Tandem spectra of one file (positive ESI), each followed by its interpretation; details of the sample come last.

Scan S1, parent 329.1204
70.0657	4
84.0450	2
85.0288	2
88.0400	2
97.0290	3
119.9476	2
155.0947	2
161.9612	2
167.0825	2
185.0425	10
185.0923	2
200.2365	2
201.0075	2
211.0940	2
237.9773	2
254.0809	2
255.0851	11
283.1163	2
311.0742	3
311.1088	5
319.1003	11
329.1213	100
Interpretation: Precursor loses CH2O2 to 283.1163. Fragments with one fitting formula: 97.0290 C5H5O2+, 88.0400 C3H6NO2+, 85.0288 C4H5O2+, 84.0450 C4H6NO+, 70.0657 C4H8N+. Possible markers: 84.0450 (glutamate or glutamine fragment), 70.0657 (proline immonium). Retention 6.2 min.

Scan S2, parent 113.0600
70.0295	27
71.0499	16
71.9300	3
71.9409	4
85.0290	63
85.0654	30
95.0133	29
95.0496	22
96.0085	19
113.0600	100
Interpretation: The ion is C6H9O2+. A better scan would help confirm this. (p = 0.95). Retention 6.2 min.
Peak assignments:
- m/z 71.0499 C4H7O+ (loss of C2H2O)
- m/z 85.0290 C4H5O2+ (loss of C2H4)
- m/z 85.0654 C5H9O+ (loss of CO)
- m/z 95.0496 C6H7O+ (loss of H2O)
- m/z 113.0600 precursor

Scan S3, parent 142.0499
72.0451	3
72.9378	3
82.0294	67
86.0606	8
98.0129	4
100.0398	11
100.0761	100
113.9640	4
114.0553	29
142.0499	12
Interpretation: The ion is C6H8NO3+. (p = 0.99). Retention 6.2 min.
Peak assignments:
- m/z 82.0294 C4H4NO+ (loss of C2H4O2)
- m/z 86.0606 C4H8NO+ (loss of C2O2)
- m/z 100.0398 C4H6NO2+ (loss of C2H2O)
- m/z 114.0553 C5H8NO2+ (loss of CO)
- m/z 142.0499 precursor

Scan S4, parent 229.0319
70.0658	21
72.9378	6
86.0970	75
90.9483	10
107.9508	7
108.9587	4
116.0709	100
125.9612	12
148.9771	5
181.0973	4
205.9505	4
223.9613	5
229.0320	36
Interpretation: Unknown. Retention 6.2 min.

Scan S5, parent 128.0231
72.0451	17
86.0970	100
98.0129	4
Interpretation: No annotation. Retention 6.3 min.

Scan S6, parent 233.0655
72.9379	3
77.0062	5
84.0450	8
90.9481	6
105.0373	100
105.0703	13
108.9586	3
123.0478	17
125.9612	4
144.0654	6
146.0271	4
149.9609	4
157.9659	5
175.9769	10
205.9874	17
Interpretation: Fragments with one fitting formula: 84.0450 C4H6NO+. Retention 6.3 min.

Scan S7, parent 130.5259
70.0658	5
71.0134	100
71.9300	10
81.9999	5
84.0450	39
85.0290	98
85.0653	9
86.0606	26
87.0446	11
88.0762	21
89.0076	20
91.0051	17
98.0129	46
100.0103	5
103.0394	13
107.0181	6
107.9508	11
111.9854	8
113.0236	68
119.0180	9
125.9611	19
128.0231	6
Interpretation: Not annotated. Retention 6.3 min.

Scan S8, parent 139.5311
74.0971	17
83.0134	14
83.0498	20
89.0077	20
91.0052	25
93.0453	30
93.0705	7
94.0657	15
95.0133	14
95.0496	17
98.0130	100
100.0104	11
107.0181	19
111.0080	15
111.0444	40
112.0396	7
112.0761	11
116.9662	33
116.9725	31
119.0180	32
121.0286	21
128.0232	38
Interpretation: No annotation. Retention 6.4 min.

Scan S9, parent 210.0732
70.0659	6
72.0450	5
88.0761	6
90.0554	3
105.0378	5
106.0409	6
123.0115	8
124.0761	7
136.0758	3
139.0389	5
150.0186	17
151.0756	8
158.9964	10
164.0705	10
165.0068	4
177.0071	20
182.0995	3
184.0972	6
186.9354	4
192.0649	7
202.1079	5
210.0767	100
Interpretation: Fragments with one fitting formula: 150.0186 C7H4NO3+, 124.0761 C7H10NO+, 90.0554 C3H8NO2+, 88.0761 C4H10NO+, 72.0450 C3H6NO+, 70.0659 C4H8N+. Possible markers: 70.0659 (proline immonium). Retention 6.5 min.

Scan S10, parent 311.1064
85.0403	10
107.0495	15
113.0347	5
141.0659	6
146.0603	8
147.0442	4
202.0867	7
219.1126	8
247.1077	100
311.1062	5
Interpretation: Fragments with one fitting formula: 141.0659 C6H9N2O2+, 107.0495 C7H7O+, 85.0403 C3H5N2O+. Ranked ion formulas (unconfirmed): C14H19N2O4S+ (87% of fragment height). Retention 6.5 min.

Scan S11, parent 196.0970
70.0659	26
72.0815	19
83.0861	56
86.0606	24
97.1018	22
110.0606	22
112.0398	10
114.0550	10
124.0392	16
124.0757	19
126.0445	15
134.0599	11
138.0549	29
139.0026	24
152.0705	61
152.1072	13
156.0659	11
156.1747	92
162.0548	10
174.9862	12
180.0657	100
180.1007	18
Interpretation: Ion formula probably C10H14NO3+. (p = 0.65). Retention 6.6 min.
Peak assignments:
- m/z 70.0659 C4H8N+ (loss of C6H6O3)
- m/z 72.0815 C4H10N+ (loss of C6H4O3)
- m/z 83.0861 C6H11+ (loss of C4H3NO3)
- m/z 86.0606 C4H8NO+ (loss of C6H6O2)
- m/z 97.1018 C7H13+ (loss of C3HNO3)
- m/z 110.0606 C6H8NO+ (loss of C4H6O2)
- m/z 112.0398 C5H6NO2+ (loss of C5H8O)
- m/z 114.0550 C5H8NO2+ (loss of C5H6O)
- m/z 124.0392 C6H6NO2+ (loss of C4H8O)
- m/z 124.0757 C7H10NO+ (loss of C3H4O2)
- m/z 134.0599 C8H8NO+ (loss of C2H6O2)
- m/z 138.0549 C7H8NO2+ (loss of C3H6O)
- m/z 152.0705 C8H10NO2+ (loss of C2H4O)
- m/z 152.1072 C9H14NO+ (loss of CO2)
- m/z 156.0659 C7H10NO3+ (loss of C3H4)
- m/z 162.0548 C9H8NO2+ (loss of CH6O)
- m/z 180.0657 C9H10NO3+ (loss of CH4)

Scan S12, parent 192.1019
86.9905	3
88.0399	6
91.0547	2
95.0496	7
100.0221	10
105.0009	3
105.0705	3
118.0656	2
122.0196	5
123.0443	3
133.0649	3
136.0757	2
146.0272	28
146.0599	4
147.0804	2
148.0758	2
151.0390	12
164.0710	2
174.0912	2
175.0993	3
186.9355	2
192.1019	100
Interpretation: Ion formula probably C11H14NO2+. Retention 6.6 min.

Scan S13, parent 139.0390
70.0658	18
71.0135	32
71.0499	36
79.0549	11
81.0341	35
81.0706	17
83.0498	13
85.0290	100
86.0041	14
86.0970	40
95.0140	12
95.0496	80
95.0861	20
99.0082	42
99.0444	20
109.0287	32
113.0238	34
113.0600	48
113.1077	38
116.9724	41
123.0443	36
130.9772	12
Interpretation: Precursor loses CH2O to 109.0287, CO2 to 95.0496. Fragments with one fitting formula: 123.0443 C7H7O2+, 113.0238 C5H5O3+, 109.0287 C6H5O2+, 99.0444 C5H7O2+, 99.0082 C4H3O3+, 95.0496 C6H7O+, 85.0290 C4H5O2+, 83.0498 C5H7O+, 81.0341 C5H5O+, 79.0549 C6H7+, 71.0499 C4H7O+, 71.0135 C3H3O2+. Retention 6.7 min.

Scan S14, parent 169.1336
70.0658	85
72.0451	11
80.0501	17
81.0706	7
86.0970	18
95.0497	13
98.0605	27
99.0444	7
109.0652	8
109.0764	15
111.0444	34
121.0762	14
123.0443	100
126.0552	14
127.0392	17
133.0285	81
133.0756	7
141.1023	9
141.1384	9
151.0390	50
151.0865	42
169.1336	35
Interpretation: Ion formula probably C9H17N2O+. A better scan would help confirm this. Retention 6.8 min.

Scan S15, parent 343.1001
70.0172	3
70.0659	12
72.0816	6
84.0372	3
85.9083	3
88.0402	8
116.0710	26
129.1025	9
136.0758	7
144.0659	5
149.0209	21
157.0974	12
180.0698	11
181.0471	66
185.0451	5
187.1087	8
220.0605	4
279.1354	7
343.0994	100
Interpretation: Precursor loses C6H10O5 to 181.0471. Fragments with one fitting formula: 157.0974 C7H13N2O2+, 144.0659 C6H10NO3+, 136.0758 C8H10NO+, 129.1025 C6H13N2O+, 116.0710 C5H10NO2+, 70.0659 C4H8N+. Possible markers: 70.0659 (proline immonium). Ranked ion formulas (unconfirmed): C11H15N6O7+ (71% of fragment height). Retention 6.8 min.

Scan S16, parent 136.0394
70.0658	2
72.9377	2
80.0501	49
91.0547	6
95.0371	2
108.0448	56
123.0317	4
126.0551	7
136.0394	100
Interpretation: [M+H-H2O]+ of C7H7NO3, probably 5-Aminosalicylic acid, Nc1ccc(O)c(C(=O)O)c1. Likely class: Benzene and substituted derivatives. (p = 0.89). Retention 6.8 min.
Candidates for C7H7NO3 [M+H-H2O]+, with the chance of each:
- 5-Aminosalicylic acid, Nc1ccc(O)c(C(=O)O)c1, p=0.89
- something else, p=0.11
Peak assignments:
- m/z 80.0501 C5H6N+ (loss of C2O2)
- m/z 108.0448 C6H6NO+ (loss of CO)
- m/z 136.0394 precursor

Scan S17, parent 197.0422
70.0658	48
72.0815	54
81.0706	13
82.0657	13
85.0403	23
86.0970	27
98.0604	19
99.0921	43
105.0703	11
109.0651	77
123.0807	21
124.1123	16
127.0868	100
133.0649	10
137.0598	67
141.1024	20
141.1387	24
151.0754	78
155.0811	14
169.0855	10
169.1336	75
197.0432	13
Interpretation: No annotation. Retention 6.9 min.

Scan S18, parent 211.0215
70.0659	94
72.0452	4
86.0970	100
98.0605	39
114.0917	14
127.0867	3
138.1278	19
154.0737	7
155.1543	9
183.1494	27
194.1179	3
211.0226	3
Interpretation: No confident match or formula. Retention 6.9 min.

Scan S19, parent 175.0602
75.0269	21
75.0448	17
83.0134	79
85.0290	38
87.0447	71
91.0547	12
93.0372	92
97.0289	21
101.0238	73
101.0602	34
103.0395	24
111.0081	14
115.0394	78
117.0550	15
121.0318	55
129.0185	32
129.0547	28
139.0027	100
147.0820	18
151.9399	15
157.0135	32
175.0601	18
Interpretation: The ion is C7H11O5+. (p = 1.00). Retention 6.9 min.
Candidates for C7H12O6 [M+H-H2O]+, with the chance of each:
- 4,5,6-trihydroxy-3-methoxyoxane-2-carbaldehyde, COC1C(C=O)OC(O)C(O)C1O, p=0.07
- 2,3,5-trihydroxy-4-methoxyhexanedial, COC(C(O)C=O)C(O)C(O)C=O, p=0.05
- 3,4,5-trihydroxy-6-methoxyoxane-2-carbaldehyde, COC1OC(C=O)C(O)C(O)C1O, p=0.03
- something else, p=0.85
Peak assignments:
- m/z 75.0448 C3H7O2+ (loss of C4H4O3)
- m/z 83.0134 C4H3O2+ (loss of C3H8O3)
- m/z 85.0290 C4H5O2+ (loss of C3H6O3)
- m/z 87.0447 C4H7O2+ (loss of C3H4O3)
- m/z 97.0289 C5H5O2+ (loss of C2H6O3)
- m/z 101.0238 C4H5O3+ (loss of C3H6O2)
- m/z 101.0602 C5H9O2+ (loss of C2H2O3)
- m/z 103.0395 C4H7O3+ (loss of C3H4O2)
- m/z 111.0081 C5H3O3+ (loss of C2H8O2)
- m/z 115.0394 C5H7O3+ (loss of C2H4O2)
- m/z 117.0550 C5H9O3+ (loss of C2H2O2)
- m/z 129.0185 C5H5O4+ (loss of C2H6O)
- m/z 129.0547 C6H9O3+ (loss of CH2O2)
- m/z 175.0601 precursor

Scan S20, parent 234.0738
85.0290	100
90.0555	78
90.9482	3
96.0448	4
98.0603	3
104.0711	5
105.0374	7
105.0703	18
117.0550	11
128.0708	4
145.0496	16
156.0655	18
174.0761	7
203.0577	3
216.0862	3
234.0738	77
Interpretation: Ion formula probably C10H13NNaO4+. This ion alone may not settle the call. (p = 0.82). Retention 7.0 min.
Peak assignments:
- m/z 85.0290 C4H5O2+ (loss of C6H8NNaO2)
- m/z 90.0555 C3H8NO2+ (loss of C7H5NaO2)
- m/z 104.0711 C4H10NO2+ (loss of C6H3NaO2)
- m/z 105.0703 C8H9+ (loss of C2H4NNaO4)
- m/z 117.0550 C5H9O3+ (loss of C5H4NNaO)
- m/z 145.0496 C6H9O4+ (loss of C4H4NNa)
- m/z 156.0655 C7H10NO3+ (loss of C3H3NaO)
- m/z 174.0761 C7H12NO4+ (loss of C3HNa)
- m/z 234.0738 precursor

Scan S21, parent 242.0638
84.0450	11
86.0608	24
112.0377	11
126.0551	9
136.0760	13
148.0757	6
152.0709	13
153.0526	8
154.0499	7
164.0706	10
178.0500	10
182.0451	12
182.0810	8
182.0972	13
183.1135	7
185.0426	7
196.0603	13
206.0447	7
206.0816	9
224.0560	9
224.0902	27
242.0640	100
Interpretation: Fragments with one fitting formula: 126.0551 C6H8NO2+, 86.0608 C4H8NO+, 84.0450 C4H6NO+. Possible markers: 84.0450 (glutamate or glutamine fragment). Retention 7.0 min.

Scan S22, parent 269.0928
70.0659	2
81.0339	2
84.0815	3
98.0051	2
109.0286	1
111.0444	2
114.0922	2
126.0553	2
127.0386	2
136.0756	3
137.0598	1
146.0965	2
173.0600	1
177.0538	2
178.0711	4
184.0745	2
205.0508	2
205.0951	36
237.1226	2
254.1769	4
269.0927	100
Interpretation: C10H18N2NaO3S+; most likely C10H18N2O3S as [M+Na]+. No structure assigned. Likely class: Carboxylic acids and derivatives. This ion alone may not settle the call. (p = 0.85). Retention 7.1 min.
Peak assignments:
- m/z 70.0659 C4H8N+ (loss of C6H10NNaO3S)
- m/z 81.0339 C5H5O+ (loss of C5H13N2NaO2S)
- m/z 84.0815 C5H10N+ (loss of C5H8NNaO3S)
- m/z 109.0286 C6H5O2+ (loss of C4H13N2NaOS)
- m/z 111.0444 C6H7O2+ (loss of C4H11N2NaOS)
- m/z 114.0922 C6H12NO+ (loss of C4H6NNaO2S)
- m/z 126.0553 C6H8NO2+ (loss of C4H10NNaOS)
- m/z 127.0386 C6H7O3+ (loss of C4H11N2NaS)
- m/z 136.0756 C8H10NO+ (loss of C2H8NNaO2S)
- m/z 146.0965 C10H12N+ (loss of H6NNaO3S)
- m/z 205.0951 C9H14N2NaO2+ (loss of CH4OS)
- m/z 237.1226 C10H18N2NaO3+ (loss of S)
- m/z 269.0927 precursor

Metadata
Study organism: Streptomyces
Acquired on: Q Exactive
Genotype: wild type
Extract: methanol
Dataset: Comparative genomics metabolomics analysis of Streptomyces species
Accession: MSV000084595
